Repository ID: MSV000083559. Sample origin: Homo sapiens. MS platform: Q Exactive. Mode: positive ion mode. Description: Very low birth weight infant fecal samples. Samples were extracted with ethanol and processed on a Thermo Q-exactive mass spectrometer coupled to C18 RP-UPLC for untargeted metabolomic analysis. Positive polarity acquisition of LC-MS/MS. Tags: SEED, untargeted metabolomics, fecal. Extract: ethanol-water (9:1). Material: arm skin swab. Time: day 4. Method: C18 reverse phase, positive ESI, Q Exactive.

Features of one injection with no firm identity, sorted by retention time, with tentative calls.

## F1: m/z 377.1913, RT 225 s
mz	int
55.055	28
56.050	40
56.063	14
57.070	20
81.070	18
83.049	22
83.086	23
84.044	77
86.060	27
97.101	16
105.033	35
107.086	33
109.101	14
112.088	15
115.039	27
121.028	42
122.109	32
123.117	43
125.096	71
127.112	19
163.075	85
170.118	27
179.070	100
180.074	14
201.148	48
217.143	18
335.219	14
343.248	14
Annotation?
Small ions: 123.117 C9H15+, 115.039 C5H7O3+, 109.101 C8H13+, 107.086 C8H11+, 97.101 C7H13+, 86.060 C4H8NO+, 84.044 C4H6NO+, 83.086 C6H11+, 81.070 C6H9+, 57.070 C4H9+, 56.050 C3H6N+, 55.055 C4H7+. Possible markers: 84.044 (glutamate or glutamine fragment).

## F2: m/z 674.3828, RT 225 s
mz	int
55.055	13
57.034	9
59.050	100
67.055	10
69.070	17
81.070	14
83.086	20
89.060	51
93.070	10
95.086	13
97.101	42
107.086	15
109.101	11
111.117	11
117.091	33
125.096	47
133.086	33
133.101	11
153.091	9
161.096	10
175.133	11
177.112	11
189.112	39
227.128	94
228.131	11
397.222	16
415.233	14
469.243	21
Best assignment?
Small ions: 133.101 C10H13+, 111.117 C8H15+, 109.101 C8H13+, 107.086 C8H11+, 97.101 C7H13+, 95.086 C7H11+, 93.070 C7H9+, 89.060 C4H9O2+, 83.086 C6H11+, 81.070 C6H9+, 69.070 C5H9+, 67.055 C5H7+, 59.050 C3H7O+, 57.034 C3H5O+, 55.055 C4H7+. Possible markers: 89.060 (polyethylene glycol unit).

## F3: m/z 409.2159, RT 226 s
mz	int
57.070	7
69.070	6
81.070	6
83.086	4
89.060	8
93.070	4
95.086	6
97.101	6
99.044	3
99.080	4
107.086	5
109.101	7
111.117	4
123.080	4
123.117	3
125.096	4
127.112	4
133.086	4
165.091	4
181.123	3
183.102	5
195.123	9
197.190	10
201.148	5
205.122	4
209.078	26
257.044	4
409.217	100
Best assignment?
Small ions: 123.117 C9H15+, 111.117 C8H15+, 109.101 C8H13+, 107.086 C8H11+, 97.101 C7H13+, 95.086 C7H11+, 93.070 C7H9+, 89.060 C4H9O2+, 83.086 C6H11+, 81.070 C6H9+, 69.070 C5H9+, 57.070 C4H9+. Possible markers: 89.060 (polyethylene glycol unit).

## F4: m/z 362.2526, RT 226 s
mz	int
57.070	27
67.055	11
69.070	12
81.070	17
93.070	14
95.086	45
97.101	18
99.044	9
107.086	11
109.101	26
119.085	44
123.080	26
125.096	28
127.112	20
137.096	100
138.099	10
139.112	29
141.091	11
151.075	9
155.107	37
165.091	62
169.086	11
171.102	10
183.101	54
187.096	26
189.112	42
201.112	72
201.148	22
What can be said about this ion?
Tentative composition C18H36NO6+. A better scan would help confirm this. (p = 0.65).
Peak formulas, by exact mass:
57.070 C4H9+
67.055 C5H7+
69.070 C5H9+
81.070 C6H9+
93.070 C7H9+
95.086 C7H11+
97.101 C7H13+
99.044 C5H7O2+
107.086 C8H11+
109.101 C8H13+
119.085 C9H11+
125.096 C8H13O+
127.112 C8H15O+
137.096 C9H13O+
139.112 C9H15O+
141.091 C8H13O2+
151.075 C9H11O2+
155.107 C9H15O2+
165.091 C10H13O2+
169.086 C9H13O3+
171.102 C9H15O3+
183.101 C10H15O3+
187.096 C9H15O4+
189.112 C9H17O4+
201.112 C10H17O4+
201.148 C11H21O3+

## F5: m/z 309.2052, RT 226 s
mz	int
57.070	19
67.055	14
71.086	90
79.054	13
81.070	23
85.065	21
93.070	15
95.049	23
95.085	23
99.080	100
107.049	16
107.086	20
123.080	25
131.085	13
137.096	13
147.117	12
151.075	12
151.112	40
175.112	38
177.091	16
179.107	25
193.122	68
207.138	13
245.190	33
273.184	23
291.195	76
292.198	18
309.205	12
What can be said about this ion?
Tentatively the lipid FA 18:4;O2 (C18H28O4, [M+H]+). (p = 0.68).
Peak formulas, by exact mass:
57.070 C4H9+
67.055 C5H7+
71.086 C5H11+
79.054 C6H7+
81.070 C6H9+
85.065 C5H9O+
93.070 C7H9+
95.049 C6H7O+
95.085 C7H11+
99.080 C6H11O+
107.049 C7H7O+
107.086 C8H11+
131.085 C10H11+
137.096 C9H13O+
147.117 C11H15+
151.075 C9H11O2+
151.112 C10H15O+
175.112 C12H15O+
177.091 C11H13O2+
179.107 C11H15O2+
193.122 C12H17O2+
207.138 C13H19O2+
245.190 C17H25O+ (loss of CH2O2 + H2O)
273.184 C18H25O2+ (loss of 2 H2O)
291.195 C18H27O3+ (loss of H2O)
309.205 C18H29O4+ precursor

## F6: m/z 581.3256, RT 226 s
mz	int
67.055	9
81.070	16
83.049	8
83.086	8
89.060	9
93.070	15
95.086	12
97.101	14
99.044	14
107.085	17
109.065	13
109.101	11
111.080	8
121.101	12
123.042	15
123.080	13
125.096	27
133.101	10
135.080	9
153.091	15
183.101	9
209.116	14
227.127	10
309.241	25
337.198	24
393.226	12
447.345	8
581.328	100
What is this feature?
Small ions: 133.101 C10H13+, 121.101 C9H13+, 109.101 C8H13+, 107.085 C8H11+, 99.044 C5H7O2+, 97.101 C7H13+, 95.086 C7H11+, 93.070 C7H9+, 89.060 C4H9O2+, 83.086 C6H11+, 81.070 C6H9+, 67.055 C5H7+. Possible markers: 89.060 (polyethylene glycol unit).

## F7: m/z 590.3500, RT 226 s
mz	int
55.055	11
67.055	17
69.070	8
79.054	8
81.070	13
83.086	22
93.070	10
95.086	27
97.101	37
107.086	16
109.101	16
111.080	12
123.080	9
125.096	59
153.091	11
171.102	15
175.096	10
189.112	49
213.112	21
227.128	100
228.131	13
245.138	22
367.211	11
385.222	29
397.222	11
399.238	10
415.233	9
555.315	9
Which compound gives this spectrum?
Small ions: 171.102 C9H15O3+, 109.101 C8H13+, 107.086 C8H11+, 97.101 C7H13+, 95.086 C7H11+, 93.070 C7H9+, 83.086 C6H11+, 81.070 C6H9+, 79.054 C6H7+, 69.070 C5H9+, 67.055 C5H7+, 55.055 C4H7+.

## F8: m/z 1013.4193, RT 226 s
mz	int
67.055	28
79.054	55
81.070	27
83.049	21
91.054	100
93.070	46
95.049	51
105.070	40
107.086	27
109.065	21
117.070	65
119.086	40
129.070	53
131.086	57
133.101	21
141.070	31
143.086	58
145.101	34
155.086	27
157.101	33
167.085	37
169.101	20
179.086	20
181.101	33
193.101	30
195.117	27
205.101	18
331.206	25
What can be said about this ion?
Small ions: 169.101 C13H13+, 157.101 C12H13+, 155.086 C12H11+, 145.101 C11H13+, 143.086 C11H11+, 141.070 C11H9+, 133.101 C10H13+, 131.086 C10H11+, 129.070 C10H9+, 119.086 C9H11+, 117.070 C9H9+, 107.086 C8H11+, 105.070 C8H9+, 93.070 C7H9+, 91.054 C7H7+, 83.049 C5H7O+, 81.070 C6H9+, 79.054 C6H7+, 67.055 C5H7+. Possible markers: 91.054 (benzyl or tropylium).

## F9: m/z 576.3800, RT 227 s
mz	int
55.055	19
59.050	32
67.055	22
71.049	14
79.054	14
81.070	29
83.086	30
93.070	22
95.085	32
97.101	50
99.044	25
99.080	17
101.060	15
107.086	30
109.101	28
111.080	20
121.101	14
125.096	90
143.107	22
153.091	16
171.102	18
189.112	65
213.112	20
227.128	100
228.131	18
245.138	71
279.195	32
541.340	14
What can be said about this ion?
Ranked ion formulas (unconfirmed): C33H55NO5P+ 0.18. Small ions: 121.101 C9H13+, 109.101 C8H13+, 107.086 C8H11+, 97.101 C7H13+, 95.085 C7H11+, 93.070 C7H9+, 83.086 C6H11+, 81.070 C6H9+, 79.054 C6H7+, 71.049 C4H7O+, 67.055 C5H7+, 59.050 C3H7O+, 55.055 C4H7+.

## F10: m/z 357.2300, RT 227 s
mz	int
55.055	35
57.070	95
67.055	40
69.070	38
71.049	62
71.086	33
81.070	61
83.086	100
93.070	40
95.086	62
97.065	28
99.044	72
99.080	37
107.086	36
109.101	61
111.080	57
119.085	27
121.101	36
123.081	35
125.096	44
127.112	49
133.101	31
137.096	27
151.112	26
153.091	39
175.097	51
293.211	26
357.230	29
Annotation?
Small ions: 133.101 C10H13+, 121.101 C9H13+, 119.085 C9H11+, 109.101 C8H13+, 107.086 C8H11+, 95.086 C7H11+, 93.070 C7H9+, 83.086 C6H11+, 81.070 C6H9+, 71.086 C5H11+, 71.049 C4H7O+, 69.070 C5H9+, 67.055 C5H7+, 57.070 C4H9+, 55.055 C4H7+.

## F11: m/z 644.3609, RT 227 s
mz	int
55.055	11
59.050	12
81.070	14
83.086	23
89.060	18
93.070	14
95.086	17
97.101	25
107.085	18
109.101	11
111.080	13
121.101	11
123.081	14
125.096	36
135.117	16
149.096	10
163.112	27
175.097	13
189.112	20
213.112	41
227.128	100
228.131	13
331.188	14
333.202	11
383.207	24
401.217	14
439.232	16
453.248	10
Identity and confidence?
Small ions: 149.096 C10H13O+, 135.117 C10H15+, 121.101 C9H13+, 109.101 C8H13+, 107.085 C8H11+, 97.101 C7H13+, 95.086 C7H11+, 93.070 C7H9+, 89.060 C4H9O2+, 83.086 C6H11+, 81.070 C6H9+, 59.050 C3H7O+, 55.055 C4H7+. Possible markers: 89.060 (polyethylene glycol unit).

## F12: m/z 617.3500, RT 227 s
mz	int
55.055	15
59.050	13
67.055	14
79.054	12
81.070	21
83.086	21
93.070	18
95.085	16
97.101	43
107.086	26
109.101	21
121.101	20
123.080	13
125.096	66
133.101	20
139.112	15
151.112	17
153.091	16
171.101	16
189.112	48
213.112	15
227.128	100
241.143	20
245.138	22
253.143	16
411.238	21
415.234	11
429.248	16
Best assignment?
Tentative composition C31H53O12+.
Peak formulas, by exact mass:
55.055 C4H7+
59.050 C3H7O+
67.055 C5H7+
79.054 C6H7+
81.070 C6H9+
83.086 C6H11+
93.070 C7H9+
95.085 C7H11+
97.101 C7H13+
107.086 C8H11+
109.101 C8H13+
121.101 C9H13+
125.096 C8H13O+
133.101 C10H13+
139.112 C9H15O+
151.112 C10H15O+
153.091 C9H13O2+
171.101 C9H15O3+
189.112 C9H17O4+
213.112 C11H17O4+
227.128 C12H19O4+
241.143 C13H21O4+
245.138 C12H21O5+
253.143 C14H21O4+
411.238 C22H35O7+
415.234 C21H35O8+
429.248 C22H37O8+

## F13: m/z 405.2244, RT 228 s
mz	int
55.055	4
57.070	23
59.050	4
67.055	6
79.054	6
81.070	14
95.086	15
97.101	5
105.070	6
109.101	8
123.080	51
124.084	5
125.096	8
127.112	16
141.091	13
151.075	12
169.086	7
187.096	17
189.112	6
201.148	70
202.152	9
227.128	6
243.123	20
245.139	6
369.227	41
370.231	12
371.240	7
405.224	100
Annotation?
Tentative composition C21H34NaO6+. This ion alone may not settle the call. (p = 0.69).
Peak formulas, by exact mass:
55.055 C4H7+
57.070 C4H9+
59.050 C3H7O+
67.055 C5H7+
79.054 C6H7+
81.070 C6H9+
95.086 C7H11+
97.101 C7H13+
105.070 C8H9+
109.101 C8H13+
125.096 C8H13O+
127.112 C8H15O+
141.091 C8H13O2+
151.075 C9H11O2+
169.086 C9H13O3+
187.096 C9H15O4+
189.112 C9H17O4+
201.148 C11H21O3+
227.128 C12H19O4+
243.123 C12H19O5+
245.139 C12H21O5+
405.224 C21H34NaO6+ precursor

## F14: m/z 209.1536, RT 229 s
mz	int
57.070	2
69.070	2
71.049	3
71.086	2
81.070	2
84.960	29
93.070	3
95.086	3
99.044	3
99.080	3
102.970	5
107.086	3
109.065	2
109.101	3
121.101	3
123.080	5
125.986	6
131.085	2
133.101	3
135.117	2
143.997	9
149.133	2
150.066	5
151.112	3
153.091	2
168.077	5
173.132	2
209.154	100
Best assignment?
Likely formula C13H20O2 ([M+H]+, ion C13H21O2+).

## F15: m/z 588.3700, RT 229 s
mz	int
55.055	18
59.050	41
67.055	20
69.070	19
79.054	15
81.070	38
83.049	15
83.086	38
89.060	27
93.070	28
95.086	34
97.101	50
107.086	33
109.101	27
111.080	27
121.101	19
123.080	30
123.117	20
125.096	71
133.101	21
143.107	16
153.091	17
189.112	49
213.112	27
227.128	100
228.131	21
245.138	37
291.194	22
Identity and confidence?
Likely formula C30H50O10 ([M+NH4]+, ion C30H54NO10+). (p = 0.85).
Peak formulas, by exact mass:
55.055 C4H7+
59.050 C3H7O+
67.055 C5H7+
69.070 C5H9+
79.054 C6H7+
81.070 C6H9+
83.049 C5H7O+
83.086 C6H11+
89.060 C4H9O2+
93.070 C7H9+
95.086 C7H11+
97.101 C7H13+
107.086 C8H11+
109.101 C8H13+
111.080 C7H11O+
121.101 C9H13+
123.117 C9H15+
125.096 C8H13O+
133.101 C10H13+
143.107 C8H15O2+
153.091 C9H13O2+
189.112 C9H17O4+
213.112 C11H17O4+
227.128 C12H19O4+
245.138 C12H21O5+
291.194 C18H27O3+

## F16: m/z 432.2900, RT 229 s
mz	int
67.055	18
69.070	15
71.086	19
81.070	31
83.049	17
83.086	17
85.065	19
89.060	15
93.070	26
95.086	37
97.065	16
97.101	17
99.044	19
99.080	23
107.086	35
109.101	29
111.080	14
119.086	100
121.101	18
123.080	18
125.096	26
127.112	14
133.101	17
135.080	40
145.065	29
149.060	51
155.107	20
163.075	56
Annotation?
Ranked ion formulas (unconfirmed): C29H38NO2+ 0.73. If C29H38NO2+: assigned ions: 163.075 C10H11O2+, 155.107 C9H15O2+, 149.060 C9H9O2+, 145.065 C10H9O+, 135.080 C9H11O+, 133.101 C10H13+, 127.112 C8H15O+, 125.096 C8H13O+, 121.101 C9H13+, 119.086 C9H11+, 111.080 C7H11O+, 109.101 C8H13+, 107.086 C8H11+, 99.080 C6H11O+, 99.044 C5H7O2+, 97.101 C7H13+, 97.065 C6H9O+, 95.086 C7H11+, 93.070 C7H9+, 85.065 C5H9O+, 83.086 C6H11+, 83.049 C5H7O+, 81.070 C6H9+, 71.086 C5H11+, 69.070 C5H9+, 67.055 C5H7+.

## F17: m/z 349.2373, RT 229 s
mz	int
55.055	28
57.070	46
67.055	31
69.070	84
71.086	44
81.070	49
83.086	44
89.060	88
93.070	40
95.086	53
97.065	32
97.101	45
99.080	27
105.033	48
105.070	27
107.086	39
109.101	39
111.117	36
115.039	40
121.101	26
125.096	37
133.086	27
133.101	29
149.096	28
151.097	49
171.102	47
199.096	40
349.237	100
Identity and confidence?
Likely formula C21H32O4 ([M+H]+, ion C21H33O4+). (p = 0.75).
Peak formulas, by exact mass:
55.055 C4H7+
57.070 C4H9+
67.055 C5H7+
69.070 C5H9+
71.086 C5H11+
81.070 C6H9+
83.086 C6H11+
93.070 C7H9+
95.086 C7H11+
97.065 C6H9O+
97.101 C7H13+
99.080 C6H11O+
105.033 C7H5O+
105.070 C8H9+
107.086 C8H11+
109.101 C8H13+
111.117 C8H15+
115.039 C5H7O3+
121.101 C9H13+
125.096 C8H13O+
133.101 C10H13+
149.096 C10H13O+
151.097 C6H15O4+
171.102 C9H15O3+
199.096 C10H15O4+
349.237 C21H33O4+ precursor

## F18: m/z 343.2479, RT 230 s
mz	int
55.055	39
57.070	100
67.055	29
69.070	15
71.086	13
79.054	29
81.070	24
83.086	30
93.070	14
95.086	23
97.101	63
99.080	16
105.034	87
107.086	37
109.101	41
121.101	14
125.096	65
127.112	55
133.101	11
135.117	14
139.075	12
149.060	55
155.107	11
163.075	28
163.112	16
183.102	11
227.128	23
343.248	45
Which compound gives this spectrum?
Tentative composition C19H35O5+.
Peak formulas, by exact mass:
55.055 C4H7+
57.070 C4H9+
67.055 C5H7+
69.070 C5H9+
71.086 C5H11+
79.054 C6H7+
81.070 C6H9+
83.086 C6H11+
93.070 C7H9+
95.086 C7H11+
97.101 C7H13+
99.080 C6H11O+
105.034 C7H5O+
107.086 C8H11+
109.101 C8H13+
121.101 C9H13+
125.096 C8H13O+
127.112 C8H15O+
133.101 C10H13+
135.117 C10H15+
139.075 C8H11O2+
149.060 C9H9O2+
155.107 C9H15O2+
163.075 C10H11O2+
163.112 C11H15O+
183.102 C10H15O3+
227.128 C12H19O4+
343.248 C19H35O5+ precursor

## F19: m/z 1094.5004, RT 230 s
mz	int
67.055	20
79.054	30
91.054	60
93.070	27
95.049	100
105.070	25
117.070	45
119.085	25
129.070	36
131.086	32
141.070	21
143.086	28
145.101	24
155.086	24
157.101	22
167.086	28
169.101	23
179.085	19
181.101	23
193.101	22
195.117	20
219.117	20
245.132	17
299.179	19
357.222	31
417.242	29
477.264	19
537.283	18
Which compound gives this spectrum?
Small ions: 169.101 C13H13+, 157.101 C12H13+, 155.086 C12H11+, 145.101 C11H13+, 143.086 C11H11+, 141.070 C11H9+, 131.086 C10H11+, 129.070 C10H9+, 119.085 C9H11+, 117.070 C9H9+, 105.070 C8H9+, 93.070 C7H9+, 91.054 C7H7+, 79.054 C6H7+, 67.055 C5H7+. Possible markers: 91.054 (benzyl or tropylium).
